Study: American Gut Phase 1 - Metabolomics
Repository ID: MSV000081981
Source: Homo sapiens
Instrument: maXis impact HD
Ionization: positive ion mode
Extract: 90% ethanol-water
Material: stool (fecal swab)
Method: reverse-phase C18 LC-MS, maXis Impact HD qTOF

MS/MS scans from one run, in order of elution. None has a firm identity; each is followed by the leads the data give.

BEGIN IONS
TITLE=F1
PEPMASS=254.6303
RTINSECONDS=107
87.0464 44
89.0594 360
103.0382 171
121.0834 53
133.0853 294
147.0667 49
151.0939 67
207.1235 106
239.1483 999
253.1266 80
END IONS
No confident formula. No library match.

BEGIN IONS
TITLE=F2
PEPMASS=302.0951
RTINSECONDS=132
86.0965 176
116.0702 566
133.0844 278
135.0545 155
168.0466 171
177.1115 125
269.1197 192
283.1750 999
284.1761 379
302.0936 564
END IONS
The ion is C15H16N3O2S+. A better scan would help confirm this.

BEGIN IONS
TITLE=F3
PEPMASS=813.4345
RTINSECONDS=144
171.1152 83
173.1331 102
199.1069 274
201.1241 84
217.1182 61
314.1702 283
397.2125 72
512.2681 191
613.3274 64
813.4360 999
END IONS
Small ions: 173.1331 C13H17+. No confident formula. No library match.

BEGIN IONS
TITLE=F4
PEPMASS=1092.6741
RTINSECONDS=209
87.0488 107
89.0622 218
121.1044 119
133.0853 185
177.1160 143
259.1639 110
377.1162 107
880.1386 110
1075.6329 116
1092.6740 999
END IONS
Ion formula probably C48H102NO25+.

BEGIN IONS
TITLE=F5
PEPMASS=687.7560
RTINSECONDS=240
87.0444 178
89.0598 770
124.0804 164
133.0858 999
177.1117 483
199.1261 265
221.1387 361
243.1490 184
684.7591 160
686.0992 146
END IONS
Small ions: 89.0598 C4H9O2+, 87.0444 C4H7O2+. No confident formula. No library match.

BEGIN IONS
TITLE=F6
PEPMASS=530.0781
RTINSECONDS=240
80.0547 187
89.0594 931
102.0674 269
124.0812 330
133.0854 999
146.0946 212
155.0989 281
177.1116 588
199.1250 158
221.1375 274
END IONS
Small ions: 89.0594 C4H9O2+. No confident formula. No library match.

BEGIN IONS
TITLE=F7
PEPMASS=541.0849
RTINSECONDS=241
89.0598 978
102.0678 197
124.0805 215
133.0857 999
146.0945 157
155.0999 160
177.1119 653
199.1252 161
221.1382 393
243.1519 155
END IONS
Small ions: 89.0598 C4H9O2+. No confident formula. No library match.

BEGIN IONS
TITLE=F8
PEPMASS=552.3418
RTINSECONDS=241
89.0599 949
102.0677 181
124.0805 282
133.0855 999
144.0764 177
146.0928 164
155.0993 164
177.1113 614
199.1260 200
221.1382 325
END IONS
Small ions: 89.0599 C4H9O2+. No confident formula. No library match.
